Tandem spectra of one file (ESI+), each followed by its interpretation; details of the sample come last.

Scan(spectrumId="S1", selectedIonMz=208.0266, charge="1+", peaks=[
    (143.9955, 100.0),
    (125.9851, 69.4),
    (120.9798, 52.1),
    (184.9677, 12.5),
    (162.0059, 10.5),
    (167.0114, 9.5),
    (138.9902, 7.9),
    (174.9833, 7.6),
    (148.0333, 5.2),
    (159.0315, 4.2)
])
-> Likely calcium adduct ion: CaC8H10NO3+. Confidence 0.80. Elutes at 1.2 min.

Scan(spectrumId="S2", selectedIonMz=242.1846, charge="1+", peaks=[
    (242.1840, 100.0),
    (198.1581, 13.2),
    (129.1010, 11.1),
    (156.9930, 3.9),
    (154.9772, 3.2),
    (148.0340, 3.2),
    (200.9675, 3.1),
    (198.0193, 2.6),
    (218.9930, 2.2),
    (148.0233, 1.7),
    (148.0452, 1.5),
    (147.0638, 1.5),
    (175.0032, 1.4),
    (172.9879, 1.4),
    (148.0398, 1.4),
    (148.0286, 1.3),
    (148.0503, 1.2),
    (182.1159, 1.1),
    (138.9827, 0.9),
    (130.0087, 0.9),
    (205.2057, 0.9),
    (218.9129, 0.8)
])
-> Fragments with one fitting formula: 129.1010 C6H13N2O+. Elutes at 1.2 min.

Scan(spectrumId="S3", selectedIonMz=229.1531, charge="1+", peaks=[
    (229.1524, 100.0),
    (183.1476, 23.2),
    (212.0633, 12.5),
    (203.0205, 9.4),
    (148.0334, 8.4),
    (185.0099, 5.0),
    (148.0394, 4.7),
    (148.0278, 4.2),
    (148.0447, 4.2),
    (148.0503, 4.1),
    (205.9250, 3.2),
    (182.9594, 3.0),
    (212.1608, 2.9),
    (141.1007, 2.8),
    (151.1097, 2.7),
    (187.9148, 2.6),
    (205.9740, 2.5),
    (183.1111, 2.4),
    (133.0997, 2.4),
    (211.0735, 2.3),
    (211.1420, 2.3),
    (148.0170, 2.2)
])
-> Ion formula probably C11H21N2O3+. This spectrum alone may not be enough to confirm it. Elutes at 1.4 min.

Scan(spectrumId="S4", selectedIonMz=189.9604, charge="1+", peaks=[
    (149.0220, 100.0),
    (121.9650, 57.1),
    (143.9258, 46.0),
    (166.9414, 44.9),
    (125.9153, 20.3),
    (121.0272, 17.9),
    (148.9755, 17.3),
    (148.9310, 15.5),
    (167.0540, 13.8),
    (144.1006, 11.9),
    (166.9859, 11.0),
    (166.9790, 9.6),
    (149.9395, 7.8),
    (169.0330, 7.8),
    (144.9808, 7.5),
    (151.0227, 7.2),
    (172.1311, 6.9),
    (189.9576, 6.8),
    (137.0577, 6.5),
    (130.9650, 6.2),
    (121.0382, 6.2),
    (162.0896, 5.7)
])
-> Likely inorganic or metal-containing ion. Confidence 0.80. Elutes at 1.4 min.

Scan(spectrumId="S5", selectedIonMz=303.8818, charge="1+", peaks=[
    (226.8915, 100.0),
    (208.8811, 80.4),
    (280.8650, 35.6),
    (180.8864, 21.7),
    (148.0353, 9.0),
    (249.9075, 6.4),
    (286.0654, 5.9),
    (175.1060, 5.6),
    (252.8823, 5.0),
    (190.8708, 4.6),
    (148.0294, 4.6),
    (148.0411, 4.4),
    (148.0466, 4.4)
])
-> Likely inorganic or metal-containing ion. Confidence 0.80. Elutes at 1.4 min.

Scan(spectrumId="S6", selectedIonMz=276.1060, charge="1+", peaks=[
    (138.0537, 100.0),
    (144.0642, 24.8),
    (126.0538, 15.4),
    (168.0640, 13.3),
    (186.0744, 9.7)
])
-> [M+H-H2O]+ of C11H19NO8, probably N-Acetylmuramic Acid, CC(=O)NC1C(O)OC(CO)C(O)C1OC(C)C(=O)O. Confidence 0.76. Elutes at 1.5 min.
Fragment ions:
186.0744 C8H12NO4+ (C3H6O3 lost)
168.0640 C8H10NO3+
144.0642 C6H10NO3+
138.0537 C7H8NO2+
126.0538 C6H8NO2+
Structure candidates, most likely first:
N-Acetylmuramic Acid, CC(=O)NC1C(O)OC(CO)C(O)C1OC(C)C(=O)O as [M+H-H2O]+: 0.76
CC(O)=NC1C2OCC(O2)C(O)C1OC(C)C(=O)O as [M+H]+: 0.13
none of these: 0.11

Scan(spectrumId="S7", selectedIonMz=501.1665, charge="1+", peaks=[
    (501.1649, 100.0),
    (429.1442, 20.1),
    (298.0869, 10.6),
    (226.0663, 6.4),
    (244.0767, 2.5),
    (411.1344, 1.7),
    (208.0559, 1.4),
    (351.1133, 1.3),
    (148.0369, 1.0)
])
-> [M+Na]+ of C19H30N2O12, probably (NAG)(anNAM)-None, CC(=O)NC1C(OC2C3COC(O3)C(NC(C)=O)C2OC(C)C(=O)O)OC(CO)C(O)C1O. Confidence 0.77. Elutes at 1.5 min.
Fragment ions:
501.1649 C19H30N2NaO12+ (precursor)
429.1442 C16H26N2NaO10+ (C3H4O2 lost)
411.1344 C16H24N2NaO9+ (C3H6O3 lost)
351.1133 C14H20N2NaO7+
298.0869 C11H17NNaO7+
244.0767 C8H15NNaO6+
226.0663 C8H13NNaO5+
208.0559 C8H11NNaO4+
Structure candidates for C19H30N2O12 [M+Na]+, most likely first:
(NAG)(anNAM)-None, CC(=O)NC1C(OC2C3COC(O3)C(NC(C)=O)C2OC(C)C(=O)O)OC(CO)C(O)C1O: 0.77
none of these: 0.23

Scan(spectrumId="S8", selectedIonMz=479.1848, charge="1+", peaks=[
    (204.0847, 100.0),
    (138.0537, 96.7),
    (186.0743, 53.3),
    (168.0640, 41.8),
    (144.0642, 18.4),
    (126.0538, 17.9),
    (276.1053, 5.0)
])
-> [M+H-H2O]+ of C19H32N2O13; probably (NAG)(NAM)-None, CC(=O)NC1C(OC2C(CO)OC(O)C(NC(C)=O)C2OC(C)C(=O)O)OC(CO)C(O)C1O or a near isomer. Likely class: Organooxygen compounds. Confidence 0.82. Elutes at 1.6 min.
Fragment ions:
276.1053 C11H18NO7+
204.0847 C8H14NO5+
186.0743 C8H12NO4+
168.0640 C8H10NO3+
144.0642 C6H10NO3+
138.0537 C7H8NO2+
126.0538 C6H8NO2+
Structure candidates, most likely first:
(NAG)(NAM)-None, CC(=O)NC1C(OC2C(CO)OC(O)C(NC(C)=O)C2OC(C)C(=O)O)OC(CO)C(O)C1O as [M+H-H2O]+: 0.39
(NAG)(anNAM)-None, CC(=O)NC1C(OC2C3COC(O3)C(NC(C)=O)C2OC(C)C(=O)O)OC(CO)C(O)C1O as [M+H]+: 0.07
beta-MurNAc-(1->4)-GlcpNAc, CC(=O)NC1C(O)OC(CO)C(OC2OC(CO)C(O)C(OC(C)C(=O)O)C2NC(C)=O)C1O as [M+H-H2O]+: 0.07
CC(=O)NC1C(OC(=O)C(C)OC2C(O)C(CO)OC(O)C2NC(C)=O)OC(CO)C(O)C1O as [M+H-H2O]+: 0.03
none of these: 0.44

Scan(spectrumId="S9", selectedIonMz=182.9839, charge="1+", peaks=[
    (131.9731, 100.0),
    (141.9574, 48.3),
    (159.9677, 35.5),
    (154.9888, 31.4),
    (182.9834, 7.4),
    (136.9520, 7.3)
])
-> Likely inorganic or metal-containing ion. Confidence 0.80. Elutes at 1.6 min.

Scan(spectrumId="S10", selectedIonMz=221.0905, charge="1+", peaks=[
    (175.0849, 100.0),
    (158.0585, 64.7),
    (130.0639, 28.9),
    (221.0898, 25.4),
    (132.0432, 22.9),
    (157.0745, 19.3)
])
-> Tentatively Oxindolylalanine, NC(CC1C(=O)Nc2ccccc21)C(=O)O (C11H12N2O3, [M+H]+). Confidence 0.64. Elutes at 1.6 min.
Fragment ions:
221.0898 C11H13N2O3+ (precursor)
175.0849 C10H11N2O+ (CH2O2 lost)
158.0585 C10H8NO+ (CH5NO2 lost)
157.0745 C10H9N2+ (CH2O2 + H2O lost)
132.0432 C8H6NO+ (C3H7NO2 lost)
130.0639 C9H8N+ (C2H5NO3 lost)
Structure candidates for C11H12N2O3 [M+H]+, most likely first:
Oxindolylalanine, NC(CC1C(=O)Nc2ccccc21)C(=O)O: 0.64
O=C(O)C1CC2c3ccccc3NOC2N1: 0.04
2-(3-amino-2-oxo-3,4-dihydro-1H-quinolin-4-yl)acetic acid, NC1C(=O)Nc2ccccc2C1CC(=O)O: 0.04
O=C(O)C1CC2(O)c3ccccc3NC2N1: 0.03
none of these: 0.25

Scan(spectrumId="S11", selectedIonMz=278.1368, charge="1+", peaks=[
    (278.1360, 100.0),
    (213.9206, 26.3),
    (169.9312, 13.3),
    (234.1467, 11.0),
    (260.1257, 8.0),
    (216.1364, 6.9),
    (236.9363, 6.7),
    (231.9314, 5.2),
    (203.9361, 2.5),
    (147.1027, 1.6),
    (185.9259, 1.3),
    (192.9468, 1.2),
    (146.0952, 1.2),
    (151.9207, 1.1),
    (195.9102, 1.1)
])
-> Ion formula probably C15H20NO4+. Another ion of the same compound would help confirm this. Elutes at 1.7 min.

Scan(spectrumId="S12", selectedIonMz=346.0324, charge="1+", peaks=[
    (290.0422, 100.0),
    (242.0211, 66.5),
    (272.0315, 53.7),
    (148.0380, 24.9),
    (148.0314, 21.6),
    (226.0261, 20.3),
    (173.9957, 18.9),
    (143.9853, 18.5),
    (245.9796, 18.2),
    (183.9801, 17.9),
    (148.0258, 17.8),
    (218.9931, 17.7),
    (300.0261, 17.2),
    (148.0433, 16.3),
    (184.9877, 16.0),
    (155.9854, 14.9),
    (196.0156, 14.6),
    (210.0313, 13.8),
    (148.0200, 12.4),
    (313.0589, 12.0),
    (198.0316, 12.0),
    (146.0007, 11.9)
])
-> Likely iron adduct ion: FeC12H18O8+. Confidence 0.87. Elutes at 1.7 min.

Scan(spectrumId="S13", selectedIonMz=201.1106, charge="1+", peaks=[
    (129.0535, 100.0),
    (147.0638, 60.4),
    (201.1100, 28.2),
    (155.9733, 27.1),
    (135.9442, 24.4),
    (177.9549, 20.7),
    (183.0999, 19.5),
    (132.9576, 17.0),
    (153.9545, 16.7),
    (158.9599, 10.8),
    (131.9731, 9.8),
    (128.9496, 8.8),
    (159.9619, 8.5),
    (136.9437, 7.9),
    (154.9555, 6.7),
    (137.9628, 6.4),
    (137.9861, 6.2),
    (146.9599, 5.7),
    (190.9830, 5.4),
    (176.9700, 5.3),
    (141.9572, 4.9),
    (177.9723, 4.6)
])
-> C10H17O4+; most likely C10H16O4 as [M+H]+. No structure assigned. Confidence 0.84. Elutes at 1.7 min.
Fragment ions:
201.1100 C10H17O4+ (precursor)
183.0999 C10H15O3+ (H2O lost)
147.0638 C6H11O4+ (C4H6 lost)
129.0535 C6H9O3+ (C4H8O lost)

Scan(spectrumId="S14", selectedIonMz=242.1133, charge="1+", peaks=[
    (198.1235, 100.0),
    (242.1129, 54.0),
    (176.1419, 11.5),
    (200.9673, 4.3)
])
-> Ion formula probably C13H17NNaO2+. Confidence 0.68. Elutes at 1.7 min.
Fragment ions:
242.1129 C13H17NNaO2+ (precursor)
198.1235 C12H17NNa+ (CO2 lost)

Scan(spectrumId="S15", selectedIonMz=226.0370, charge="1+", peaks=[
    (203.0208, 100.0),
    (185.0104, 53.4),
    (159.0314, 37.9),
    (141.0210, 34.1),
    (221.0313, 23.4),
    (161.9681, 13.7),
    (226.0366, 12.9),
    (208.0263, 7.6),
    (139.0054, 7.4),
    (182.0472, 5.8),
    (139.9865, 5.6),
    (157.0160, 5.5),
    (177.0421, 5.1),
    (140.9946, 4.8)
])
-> Likely calcium adduct ion: CaC8H12NO4+. Confidence 0.88. Elutes at 1.7 min.

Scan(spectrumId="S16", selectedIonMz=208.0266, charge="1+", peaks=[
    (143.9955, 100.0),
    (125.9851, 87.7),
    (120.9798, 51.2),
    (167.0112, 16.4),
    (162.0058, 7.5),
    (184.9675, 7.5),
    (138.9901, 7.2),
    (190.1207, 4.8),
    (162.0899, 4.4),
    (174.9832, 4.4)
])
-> Likely calcium adduct ion: CaC8H10NO3+. Confidence 0.80. Elutes at 1.7 min.

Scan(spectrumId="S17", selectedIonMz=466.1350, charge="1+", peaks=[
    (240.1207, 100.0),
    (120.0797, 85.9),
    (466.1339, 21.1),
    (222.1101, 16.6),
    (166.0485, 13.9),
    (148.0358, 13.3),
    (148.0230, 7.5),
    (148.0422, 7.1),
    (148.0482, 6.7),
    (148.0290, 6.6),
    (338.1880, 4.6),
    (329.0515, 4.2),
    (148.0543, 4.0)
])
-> Ion formula probably C18H28NO11S+. Confidence 0.65. Elutes at 1.7 min.
Fragment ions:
466.1339 C18H28NO11S+ (precursor)
329.0515 C10H17O10S+
240.1207 C12H18NO4+
222.1101 C12H16NO3+
166.0485 C8H8NO3+
148.0422 C5H10NO2S+
148.0230 C4H6NO5+
120.0797 C8H10N+
Structure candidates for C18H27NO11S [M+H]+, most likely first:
NC(Cc1ccccc1)C(=O)OCC(O)COC1OC(CS(=O)(=O)O)C(O)C(O)C1O (in silico): 0.14
none of these: 0.86

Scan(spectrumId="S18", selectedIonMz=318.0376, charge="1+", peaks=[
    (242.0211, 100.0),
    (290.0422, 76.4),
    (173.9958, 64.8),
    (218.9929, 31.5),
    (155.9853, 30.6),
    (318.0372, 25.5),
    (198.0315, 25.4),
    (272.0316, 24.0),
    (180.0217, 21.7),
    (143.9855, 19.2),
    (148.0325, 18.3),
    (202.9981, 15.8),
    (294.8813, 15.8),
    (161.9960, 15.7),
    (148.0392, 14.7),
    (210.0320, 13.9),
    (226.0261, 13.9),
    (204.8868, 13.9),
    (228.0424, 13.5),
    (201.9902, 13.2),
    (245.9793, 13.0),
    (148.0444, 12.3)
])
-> Likely iron adduct ion: FeC11H18O7+. Confidence 0.90. Elutes at 1.8 min.

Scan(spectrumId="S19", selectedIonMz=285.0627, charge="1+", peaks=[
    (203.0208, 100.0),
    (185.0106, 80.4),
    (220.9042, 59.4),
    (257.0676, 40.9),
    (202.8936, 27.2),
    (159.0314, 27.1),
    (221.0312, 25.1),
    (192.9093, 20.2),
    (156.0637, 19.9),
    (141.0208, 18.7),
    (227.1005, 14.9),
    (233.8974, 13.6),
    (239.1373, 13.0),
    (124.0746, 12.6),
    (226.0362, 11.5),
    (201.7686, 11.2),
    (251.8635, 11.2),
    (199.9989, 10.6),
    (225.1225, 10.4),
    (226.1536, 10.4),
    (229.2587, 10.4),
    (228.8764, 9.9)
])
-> Likely metal adduct ion. Confidence 0.62. Elutes at 1.8 min.

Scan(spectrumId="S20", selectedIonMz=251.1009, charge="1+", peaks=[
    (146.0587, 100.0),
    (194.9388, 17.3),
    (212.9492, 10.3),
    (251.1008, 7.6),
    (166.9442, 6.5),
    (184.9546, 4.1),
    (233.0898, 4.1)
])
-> Ion formula probably C12H15N2O4+. Confidence 0.61. Elutes at 1.8 min.
Fragment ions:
251.1008 C12H15N2O4+ (precursor)
233.0898 C12H13N2O3+ (H2O lost)
146.0587 C9H8NO+

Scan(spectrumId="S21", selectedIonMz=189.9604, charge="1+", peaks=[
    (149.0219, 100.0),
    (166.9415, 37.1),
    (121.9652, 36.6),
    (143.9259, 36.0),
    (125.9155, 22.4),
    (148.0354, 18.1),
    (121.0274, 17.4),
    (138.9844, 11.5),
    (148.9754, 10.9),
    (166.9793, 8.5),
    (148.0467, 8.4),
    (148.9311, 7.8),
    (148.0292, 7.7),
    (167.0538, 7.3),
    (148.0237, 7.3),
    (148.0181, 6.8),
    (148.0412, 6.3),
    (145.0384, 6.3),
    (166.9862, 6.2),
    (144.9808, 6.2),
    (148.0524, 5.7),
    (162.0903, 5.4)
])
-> Likely inorganic or metal-containing ion. Confidence 0.80. Elutes at 1.8 min.

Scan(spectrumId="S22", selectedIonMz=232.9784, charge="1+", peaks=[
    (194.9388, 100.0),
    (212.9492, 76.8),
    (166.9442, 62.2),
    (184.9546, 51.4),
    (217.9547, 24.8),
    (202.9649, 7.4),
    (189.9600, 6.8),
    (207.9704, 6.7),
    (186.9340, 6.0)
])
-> Likely inorganic or metal-containing ion. Confidence 0.80. Elutes at 1.9 min.

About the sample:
Instrument: Orbitrap Fusion
Preparation in this study: Positive mode LC-MS/MS on an Orbitrap Fusion; MS2 acquisition.
Run details: method: positive mode, MS2, Orbitrap Fusion
Project: DOM Interlab-LCMS 2021 - lab20
Tags: Marine DOM, algal extracts, interlab study
MassIVE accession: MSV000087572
